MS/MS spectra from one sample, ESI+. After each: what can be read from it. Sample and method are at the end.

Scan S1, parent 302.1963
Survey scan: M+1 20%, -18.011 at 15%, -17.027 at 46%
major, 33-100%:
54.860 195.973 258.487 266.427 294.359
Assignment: Composition C15H28NO5+; not identified further. This scan alone may not settle the call. Some main peaks are unassigned, so the spectrum may be mixed. Elutes at 939 s. CE 30.

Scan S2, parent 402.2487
major, 33-100%:
88.112 [C5H14N+] 102.128 [C6H16N+]
moderate, 8-33%:
70.986 91.037 333.133
Assignment: Tentative composition C20H36NO7+. This scan alone may not settle the call. The spectrum may be mixed. Elutes at 939 s. CE 30.

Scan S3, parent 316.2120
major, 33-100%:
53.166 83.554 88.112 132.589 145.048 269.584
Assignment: Tentative composition C16H30NO5+. This scan alone may not settle the call. Some main peaks are unassigned, so the spectrum may be mixed. The spectrum may be mixed. Elutes at 939 s. CE 30.

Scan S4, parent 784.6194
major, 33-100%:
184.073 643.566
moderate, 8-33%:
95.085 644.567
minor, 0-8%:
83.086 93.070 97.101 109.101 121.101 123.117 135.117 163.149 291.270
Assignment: Small ions: 121.101 C9H13+, 109.101 C8H13+, 95.085 C7H11+. No confident formula. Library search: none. The spectrum may be mixed. Elutes at 939 s. CE 30.

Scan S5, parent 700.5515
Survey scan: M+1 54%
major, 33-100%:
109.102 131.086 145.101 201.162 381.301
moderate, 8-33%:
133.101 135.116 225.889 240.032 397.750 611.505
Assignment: Tentative composition C43H74NO6+. Elutes at 939 s. CE 30.

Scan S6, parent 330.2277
major, 33-100%:
88.112 [C5H14N+] 211.404
Assignment: Tentative composition C17H32NO5+. This scan alone may not settle the call. The spectrum may be mixed. Elutes at 939 s. CE 30.
Structure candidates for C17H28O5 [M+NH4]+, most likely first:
  Arteether, CCOC1OC2OC3(C)CCC4C(C)CCC(C1C)C24OO3, p=0.21
  something else, p=0.79

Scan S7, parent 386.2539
major, 33-100%:
88.112 [C5H14N+] 102.128 [C6H16N+]
moderate, 8-33%:
59.060 379.138
Assignment: Tentative composition C20H36NO6+. This scan alone may not settle the call. The spectrum may be mixed. Elutes at 939 s. CE 30.

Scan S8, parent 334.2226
major, 33-100%:
97.064 [C6H9O+] 113.060 [C6H9O2+] 131.069 [C6H11O3+] 173.009 204.765 223.915 225.856
Assignment: Composition C16H32NO6+; not identified further. This scan alone may not settle the call. The spectrum may be mixed. Elutes at 940 s. CE 30.

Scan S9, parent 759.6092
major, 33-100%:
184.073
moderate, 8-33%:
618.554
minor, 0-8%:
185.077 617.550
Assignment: Tentative composition C43H85NO7P+. The spectrum may be mixed. Elutes at 940 s. CE 30.

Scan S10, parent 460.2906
major, 33-100%:
59.060 88.112 119.086 [C9H11+] 135.080 [C9H11O+] 159.066 [C7H11O4+] 383.316
moderate, 8-33%:
373.033 431.269
Assignment: Tentative composition C23H42NO8+. This spectrum alone may not be enough to confirm it. The spectrum may be mixed. Elutes at 940 s. CE 30.

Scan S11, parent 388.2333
major, 33-100%:
88.112 [C5H14N+]
moderate, 8-33%:
74.097 [C4H12N+] 79.950 87.955 99.981 353.009
Assignment: Tentative composition C19H34NO7+. Another ion of the same compound would help confirm this. The spectrum may be mixed. Elutes at 940 s. CE 30.

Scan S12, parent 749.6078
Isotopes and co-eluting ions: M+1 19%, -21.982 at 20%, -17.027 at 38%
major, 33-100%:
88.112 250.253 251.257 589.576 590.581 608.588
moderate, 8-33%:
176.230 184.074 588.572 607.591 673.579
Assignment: Tentative composition C41H84N2O7P+. What was isolated is the M+2 isotope of that ion. Elutes at 941 s. CE 30.

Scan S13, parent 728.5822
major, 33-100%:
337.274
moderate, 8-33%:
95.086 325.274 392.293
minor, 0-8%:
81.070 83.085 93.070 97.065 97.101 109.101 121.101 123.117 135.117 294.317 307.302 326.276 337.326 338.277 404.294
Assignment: Small ions: 109.101 C8H13+, 97.101 C7H13+, 95.086 C7H11+, 81.070 C6H9+. No confident formula. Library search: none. The spectrum may be mixed. Elutes at 941 s. CE 30.

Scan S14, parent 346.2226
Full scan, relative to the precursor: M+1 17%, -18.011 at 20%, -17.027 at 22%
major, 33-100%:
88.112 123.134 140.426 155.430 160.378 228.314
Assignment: Tentative composition C17H32NO6+. This scan alone may not settle the call. Some main peaks are unassigned, so the spectrum may be mixed. Elutes at 941 s. CE 30.

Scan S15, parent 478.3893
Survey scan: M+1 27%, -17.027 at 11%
major, 33-100%:
88.112 [C5H14N+]
moderate, 8-33%:
59.060
minor, 0-8%:
74.949 97.064 [C6H9O+] 123.081 428.880
Assignment: Tentative composition C29H52NO4+. Elutes at 941 s. CE 30.

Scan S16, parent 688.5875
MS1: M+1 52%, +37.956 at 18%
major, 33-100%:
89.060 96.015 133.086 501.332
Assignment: Tentative composition C43H78NO5+. Elutes at 941 s. CE 30.

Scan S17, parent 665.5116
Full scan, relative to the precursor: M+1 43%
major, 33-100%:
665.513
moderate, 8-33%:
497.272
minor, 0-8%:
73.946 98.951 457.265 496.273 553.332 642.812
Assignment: Composition C41H70NaO5+; not identified further. Another ion of the same compound would help confirm this. Elutes at 941 s. CE 30.

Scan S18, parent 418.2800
major, 33-100%:
74.096 [C4H12N+] 88.112 [C5H14N+]
moderate, 8-33%:
59.060 102.127 [C6H16N+] 128.834 205.803 316.683 352.883
Assignment: Tentative composition C21H40NO7+. This scan alone may not settle the call. The spectrum may be mixed. Elutes at 942 s. CE 30.

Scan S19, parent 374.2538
major, 33-100%:
88.112 [C5H14N+]
moderate, 8-33%:
54.213 74.096 [C4H12N+] 115.055 228.309
Assignment: Tentative composition C19H36NO6+. This scan alone may not settle the call. The spectrum may be mixed. Elutes at 942 s. CE 30.

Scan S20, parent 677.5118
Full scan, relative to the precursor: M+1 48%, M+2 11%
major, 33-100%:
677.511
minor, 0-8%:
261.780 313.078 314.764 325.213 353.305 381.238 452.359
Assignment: Tentative composition C42H70NaO5+. Another ion of the same compound would help confirm this. Elutes at 942 s. CE 30.

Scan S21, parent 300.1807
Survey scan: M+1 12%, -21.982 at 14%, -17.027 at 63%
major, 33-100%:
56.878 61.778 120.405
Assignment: Tentative composition C15H26NO5+. This scan alone may not settle the call. Some main peaks are unassigned, so the spectrum may be mixed. Elutes at 942 s. CE 30.

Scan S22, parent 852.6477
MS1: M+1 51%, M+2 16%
major, 33-100%:
184.073 [C5H15NO4P+]
Assignment: Tentative composition C49H91NO8P+. Elutes at 942 s. CE 30.

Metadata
Organism: Caenorhabditis elegans
Instrument: Thermo Orbitrap ID-X Tribrid
Sample metadata: time: day 1 adult; material: whole worms (day 1 adults); method: positive mode lipidomics, C18; medium: NGM plates with OP50, 51 mM NaCl; genotype: osm-8(dr170) ptr-23(dr180) double mutant; chromatography: Reversed phase; Thermo Accucore Vanquish C18+ UHPLC (100 x 2.1mm, 1.5um)
Project: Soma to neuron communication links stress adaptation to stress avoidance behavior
